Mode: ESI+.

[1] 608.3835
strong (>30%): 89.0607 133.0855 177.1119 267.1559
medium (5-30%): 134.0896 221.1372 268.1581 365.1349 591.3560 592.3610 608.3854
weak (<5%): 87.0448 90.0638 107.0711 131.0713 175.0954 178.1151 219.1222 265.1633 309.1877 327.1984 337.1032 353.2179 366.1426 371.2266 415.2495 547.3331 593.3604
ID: [M+NH4]+ of C26H54O14, probably HO-PEG13-OH, OCCOCCOCCOCCOCCOCCOCCOCCOCCOCCOCCOCCOCCO. Class: Organooxygen compounds. Estimated probability 0.72. Retention time: 3.4 min.
Fragment ions: m/z 89.0607 C4H9O2+ (*CCOCCO); m/z 133.0855 C6H13O3+ (*CCOCCOCCO); m/z 175.0954 C8H15O4+; m/z 177.1119 C8H17O4+ (*CCOCCOCCOCCO); m/z 221.1372 C10H21O5+ (*CCOCCOCCOCCOCCO); m/z 265.1633 C12H25O6+ (*CCOCCOCCOCCOCCOCCO); m/z 591.3560 C26H55O14+ (NH3 lost); m/z 608.3854 C26H58NO14+ (precursor)
Chance of each structure for C26H54O14 [M+NH4]+: HO-PEG13-OH, OCCOCCOCCOCCOCCOCCOCCOCCOCCOCCOCCOCCOCCO (0.72); none of these (0.28)

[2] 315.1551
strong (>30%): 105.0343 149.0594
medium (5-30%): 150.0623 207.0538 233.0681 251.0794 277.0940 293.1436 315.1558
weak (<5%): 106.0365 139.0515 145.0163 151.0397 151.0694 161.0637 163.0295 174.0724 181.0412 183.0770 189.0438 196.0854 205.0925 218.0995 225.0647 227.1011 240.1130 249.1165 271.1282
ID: Tentative composition C17H24NaO4+. Estimated probability 0.50. Retention time: 3.4 min.
Fragment ions: m/z 105.0343 C7H5O+; m/z 315.1558 C17H24NaO4+ (precursor)
Chance of each structure for C17H24O4 [M+Na]+: 2-octanoyloxyethyl benzoate, CCCCCCCC(=O)OCCOC(=O)c1ccccc1 (0.19); 2-(2-ethylhexanoyloxy)ethyl benzoate, CCCCC(CC)C(=O)OCCOC(=O)c1ccccc1 (0.06); none of these (0.75)

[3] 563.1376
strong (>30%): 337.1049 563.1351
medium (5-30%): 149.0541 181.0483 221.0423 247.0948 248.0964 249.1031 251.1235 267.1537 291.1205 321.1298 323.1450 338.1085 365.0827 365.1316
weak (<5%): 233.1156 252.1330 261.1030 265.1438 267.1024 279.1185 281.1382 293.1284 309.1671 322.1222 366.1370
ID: [M+Na]+ of C24H28O14; a weak lead is COc1cc(C(=O)OCC2OC(Oc3c(OC)cc(C(=O)O)cc3OC)C(O)C(O)C2O)cc(OC)c1O or something close to it. Class: Tannins. Estimated probability 0.51. Retention time: 3.2 min.
Fragment ions: m/z 251.1235 C12H20NaO4+; m/z 321.1298 C15H22NaO6+; m/z 563.1351 C24H28NaO14+ (precursor)
Chance of each structure for C24H28O14 [M+Na]+: COc1cc(C(=O)OCC2OC(Oc3c(OC)cc(C(=O)O)cc3OC)C(O)C(O)C2O)cc(OC)c1O (0.24); COc1cc(C(=O)OCC2OC(OC(=O)c3cc(OC)c(O)c(OC)c3)C(O)C(O)C2O)cc(OC)c1O (0.22); none of these (0.54)

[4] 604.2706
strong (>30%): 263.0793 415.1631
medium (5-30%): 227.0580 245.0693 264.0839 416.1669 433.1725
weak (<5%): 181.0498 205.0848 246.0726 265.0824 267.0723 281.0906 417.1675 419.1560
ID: C30H39N5NaO7+; most likely C30H39N5O7 as [M+Na]+. No structure assigned. Another ion of the same compound would help confirm this. Estimated probability 0.72. Retention time: 3.5 min.

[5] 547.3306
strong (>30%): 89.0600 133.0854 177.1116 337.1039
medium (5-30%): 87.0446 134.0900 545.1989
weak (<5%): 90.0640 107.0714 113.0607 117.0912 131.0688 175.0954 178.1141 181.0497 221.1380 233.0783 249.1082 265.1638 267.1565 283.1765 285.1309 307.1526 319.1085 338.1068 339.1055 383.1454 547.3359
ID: [M+H]+ of C24H50O13, probably dodecaethylene glycol, OCCOCCOCCOCCOCCOCCOCCOCCOCCOCCOCCOCCO. Class: Organooxygen compounds. Estimated probability 0.78. Retention time: 3.3 min.
Fragment ions: m/z 87.0446 C4H7O2+; m/z 89.0600 C4H9O2+ (*CCOCCO); m/z 131.0688 C6H11O3+; m/z 133.0854 C6H13O3+ (*CCOCCOCCO); m/z 177.1116 C8H17O4+ (*CCOCCOCCOCCO); m/z 221.1380 C10H21O5+ (*CCOCCOCCOCCOCCO); m/z 547.3359 C24H51O13+ (precursor)
Chance of each structure for C24H50O13 [M+H]+: dodecaethylene glycol, OCCOCCOCCOCCOCCOCCOCCOCCOCCOCCOCCOCCO (0.78); none of these (0.22)

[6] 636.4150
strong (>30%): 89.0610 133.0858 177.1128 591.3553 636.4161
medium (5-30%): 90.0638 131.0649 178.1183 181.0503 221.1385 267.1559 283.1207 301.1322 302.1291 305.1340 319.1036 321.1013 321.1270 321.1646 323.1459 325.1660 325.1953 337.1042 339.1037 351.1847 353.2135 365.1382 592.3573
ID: Tentative composition C28H62NO14+. This scan alone may not settle the call. Estimated probability 0.73. Retention time: 3.4 min.
Fragment ions: m/z 89.0610 C4H9O2+; m/z 133.0858 C6H13O3+; m/z 177.1128 C8H17O4+; m/z 181.0503 C9H9O4+; m/z 221.1385 C10H21O5+; m/z 319.1036 C13H19O9+; m/z 321.1013 C9H21O12+; m/z 325.1660 C17H25O6+; m/z 325.1953 C25H25+; m/z 591.3553 C26H55O14+ (C2H7N lost); m/z 636.4161 C28H62NO14+ (precursor)
Chance of each structure for C28H58O14 [M+NH4]+: CCOCCOCCOCCOCCOCCOCCOCCOCCOCCOCCOCCOCCOCCO (0.28); none of these (0.72)

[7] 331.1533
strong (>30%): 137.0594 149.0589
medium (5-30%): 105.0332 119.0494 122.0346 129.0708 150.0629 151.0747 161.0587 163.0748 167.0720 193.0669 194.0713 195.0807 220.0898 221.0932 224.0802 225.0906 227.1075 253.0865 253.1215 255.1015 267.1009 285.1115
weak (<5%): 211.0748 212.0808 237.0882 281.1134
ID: C19H23O5+; most likely C19H22O5 as [M+H]+. No structure assigned. Estimated probability 0.73. Retention time: 3.3 min.
Fragment ions: m/z 105.0332 C7H5O+; m/z 119.0494 C8H7O+; m/z 129.0708 C10H9+; m/z 137.0594 C8H9O2+ (C11H14O3 lost); m/z 149.0589 C9H9O2+ (C10H14O3 lost); m/z 151.0747 C9H11O2+ (C10H12O3 lost); m/z 161.0587 C10H9O2+ (C9H14O3 lost); m/z 163.0748 C10H11O2+ (C9H12O3 lost); m/z 167.0720 C9H11O3+ (C10H12O2 lost); m/z 195.0807 C14H11O+ (C5H12O4 lost); m/z 211.0748 C14H11O2+ (C5H12O3 lost); m/z 225.0906 C15H13O2+ (C4H10O3 lost); m/z 227.1075 C15H15O2+ (C4H8O3 lost); m/z 253.0865 C16H13O3+ (C3H10O2 lost); m/z 253.1215 C17H17O2+ (C2H6O3 lost); m/z 255.1015 C16H15O3+ (C3H8O2 lost); m/z 267.1009 C17H15O3+ (C2H8O2 lost); m/z 285.1115 C17H17O4+ (C2H6O lost)

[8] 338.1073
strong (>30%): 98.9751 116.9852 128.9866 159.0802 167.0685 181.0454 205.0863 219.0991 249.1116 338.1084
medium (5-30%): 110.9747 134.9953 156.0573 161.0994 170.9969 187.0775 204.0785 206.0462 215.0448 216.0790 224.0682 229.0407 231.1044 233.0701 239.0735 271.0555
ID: Probably not a sample metabolite as such: calcium adduct ion, CaC12H26O6S+. Estimated probability 0.54. Retention time: 3.3 min.

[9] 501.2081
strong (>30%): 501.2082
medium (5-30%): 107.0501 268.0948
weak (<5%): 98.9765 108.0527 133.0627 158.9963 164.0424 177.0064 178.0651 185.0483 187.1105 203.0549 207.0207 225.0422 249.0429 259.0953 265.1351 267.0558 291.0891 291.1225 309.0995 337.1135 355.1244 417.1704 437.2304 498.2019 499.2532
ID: C25H34NaO9+; most likely C25H34O9 as [M+Na]+. No structure assigned. Estimated probability 0.86. Retention time: 3.6 min.
Fragment ions: m/z 107.0501 C7H7O+; m/z 133.0627 C7H10NaO+; m/z 225.0422 C10H9O6+; m/z 291.0891 C15H15O6+; m/z 309.0995 C15H17O7+ (C10H17NaO2 lost); m/z 501.2082 C25H34NaO9+ (precursor)
Chance of each structure for C25H34O9 [M+Na]+: OCC1OC(OC(CCc2ccc(O)cc2)CC(O)CCc2ccc(O)cc2)C(O)C(O)C1O (0.51); none of these (0.49)

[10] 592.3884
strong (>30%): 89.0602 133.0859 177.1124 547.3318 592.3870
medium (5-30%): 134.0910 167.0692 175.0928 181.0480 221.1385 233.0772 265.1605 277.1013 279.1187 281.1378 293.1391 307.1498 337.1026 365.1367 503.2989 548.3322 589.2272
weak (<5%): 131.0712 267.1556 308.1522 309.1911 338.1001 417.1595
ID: C26H58NO13+; most likely C26H54O13 as [M+NH4]+. No structure assigned. Class: Organooxygen compounds. Estimated probability 0.72. Retention time: 3.3 min.
Fragment ions: m/z 89.0602 C4H9O2+; m/z 131.0712 C6H11O3+; m/z 133.0859 C6H13O3+; m/z 167.0692 C9H11O3+; m/z 177.1124 C8H17O4+; m/z 181.0480 C9H9O4+; m/z 221.1385 C10H21O5+; m/z 265.1605 C19H21O+; m/z 281.1378 C15H21O5+; m/z 293.1391 C16H21O5+; m/z 309.1911 C14H29O7+; m/z 547.3318 C24H51O13+ (C2H7N lost); m/z 592.3870 C26H58NO13+ (precursor)
Chance of each structure for C26H54O13 [M+NH4]+: CCOCCOCCOCCOCCOCCOCCOCCOCCOCCOCCOCCOCCO (0.30); OCCOCCOCCOCCOCCOCCCCOCCOCCOCCOCCOCCOCCO (0.05); none of these (0.65)

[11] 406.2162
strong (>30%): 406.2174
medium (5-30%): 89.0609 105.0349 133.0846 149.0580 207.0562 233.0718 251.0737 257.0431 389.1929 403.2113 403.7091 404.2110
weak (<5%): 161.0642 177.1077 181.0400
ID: Losses from the precursor: NH3 to 389.1929. Small ions: 89.0609 C4H9O2+. Often a marker: 89.0609 (polyethylene glycol unit); isomers are possible. Retention time: 3.7 min.

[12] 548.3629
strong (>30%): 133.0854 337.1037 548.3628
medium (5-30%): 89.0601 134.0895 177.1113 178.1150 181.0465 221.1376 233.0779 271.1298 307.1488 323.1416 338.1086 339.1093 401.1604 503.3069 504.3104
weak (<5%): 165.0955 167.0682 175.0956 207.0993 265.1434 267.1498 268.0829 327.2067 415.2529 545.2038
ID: Composition C24H54NO12+; not identified further. This scan alone may not settle the call. Retention time: 3.2 min.

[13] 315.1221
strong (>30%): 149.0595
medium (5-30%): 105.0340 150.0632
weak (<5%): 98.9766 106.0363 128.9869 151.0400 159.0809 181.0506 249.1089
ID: [M+H]+ of C18H18O5; a weak lead is Diethylene glycol dibenzoate, O=C(OCCOCCOC(=O)c1ccccc1)c1ccccc1 or something close to it. This scan alone may not settle the call. Estimated probability 0.62. Retention time: 3.3 min.
Fragment ions: m/z 105.0340 C7H5O+; m/z 149.0595 C9H9O2+ (C9H10O3 lost)
Chance of each structure for C18H18O5 [M+H]+: Diethylene glycol dibenzoate, O=C(OCCOCCOC(=O)c1ccccc1)c1ccccc1 (0.28); COc1ccc2c(c1)OC1c3cc(OC)c(OC)cc3OCC21 (0.03); none of these (0.69)

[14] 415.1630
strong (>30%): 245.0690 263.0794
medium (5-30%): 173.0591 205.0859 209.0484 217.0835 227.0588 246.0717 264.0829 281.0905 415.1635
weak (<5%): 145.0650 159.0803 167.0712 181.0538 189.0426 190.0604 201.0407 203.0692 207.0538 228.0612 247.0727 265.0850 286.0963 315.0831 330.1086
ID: Tentative composition C19H27O10+. May be an in-source fragment. Much of the strong signal is not assigned to this ion. Retention time: 3.5 min.

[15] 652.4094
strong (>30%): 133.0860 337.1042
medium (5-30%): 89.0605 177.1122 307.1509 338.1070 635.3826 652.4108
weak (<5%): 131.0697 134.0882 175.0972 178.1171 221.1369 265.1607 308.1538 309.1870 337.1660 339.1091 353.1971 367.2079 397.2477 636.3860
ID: Tentative composition C28H62NO15+. Retention time: 3.5 min.

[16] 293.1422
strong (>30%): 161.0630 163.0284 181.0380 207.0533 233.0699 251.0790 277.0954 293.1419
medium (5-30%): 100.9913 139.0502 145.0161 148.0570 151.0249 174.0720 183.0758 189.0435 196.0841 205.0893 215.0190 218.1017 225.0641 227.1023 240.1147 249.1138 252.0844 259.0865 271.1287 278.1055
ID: Probably not a sample metabolite as such: calcium adduct ion, CaC15H25O3+. Estimated probability 0.55. Retention time: 3.3 min.

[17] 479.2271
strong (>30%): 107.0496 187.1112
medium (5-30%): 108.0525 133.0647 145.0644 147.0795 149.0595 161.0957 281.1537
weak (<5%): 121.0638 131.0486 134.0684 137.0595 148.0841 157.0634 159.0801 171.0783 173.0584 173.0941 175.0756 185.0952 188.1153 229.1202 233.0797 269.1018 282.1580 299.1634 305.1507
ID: [M+H]+ of C25H34O9; a weak lead is OCC1OC(OC(CCc2ccc(O)cc2)CC(O)CCc2ccc(O)cc2)C(O)C(O)C1O or something close to it. Class: Diarylheptanoids. Estimated probability 0.51. Retention time: 3.6 min.
Fragment ions: m/z 107.0496 C7H7O+; m/z 133.0647 C9H9O+; m/z 145.0644 C10H9O+; m/z 147.0795 C10H11O+; m/z 149.0595 C9H9O2+; m/z 161.0957 C11H13O+; m/z 173.0584 C11H9O2+; m/z 187.1112 C13H15O+; m/z 281.1537 C19H21O2+ (C6H14O7 lost)
Chance of each structure for C25H34O9 [M+H]+: OCC1OC(OC(CCc2ccc(O)cc2)CC(O)CCc2ccc(O)cc2)C(O)C(O)C1O (0.32); OCC1OC(OC(CCc2ccc(O)cc2)C(O)CCCc2ccc(O)cc2)C(O)C(O)C1O (0.04); none of these (0.64)

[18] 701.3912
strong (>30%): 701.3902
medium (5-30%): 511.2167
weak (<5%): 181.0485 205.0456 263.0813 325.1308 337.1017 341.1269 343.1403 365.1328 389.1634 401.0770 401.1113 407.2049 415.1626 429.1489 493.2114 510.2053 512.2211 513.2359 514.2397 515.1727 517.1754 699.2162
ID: Tentative composition C30H62NaO16+. Another ion of the same compound would help confirm this. Retention time: 3.6 min.

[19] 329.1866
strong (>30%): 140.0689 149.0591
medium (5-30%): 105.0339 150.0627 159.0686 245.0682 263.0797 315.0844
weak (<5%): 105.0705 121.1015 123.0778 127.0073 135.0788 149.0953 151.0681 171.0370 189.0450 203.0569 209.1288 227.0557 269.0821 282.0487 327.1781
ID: Tentative composition C19H25N2O3+. Estimated probability 0.70. Retention time: 3.5 min.
Fragment ions: m/z 105.0339 C7H5O+; m/z 135.0788 C9H11O+ (C10H14N2O2 lost); m/z 140.0689 C7H10NO2+ (C12H15NO lost); m/z 149.0591 C9H9O2+ (C10H16N2O lost)

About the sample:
Organism: Homo sapiens
Instrument: maXis
Preparation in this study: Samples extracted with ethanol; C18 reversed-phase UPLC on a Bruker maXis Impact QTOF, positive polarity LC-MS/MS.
Method: C18 RP-UPLC maXis Impact positive mode
Material: skin swab
Clinical group: healthy late preterm infant
MassIVE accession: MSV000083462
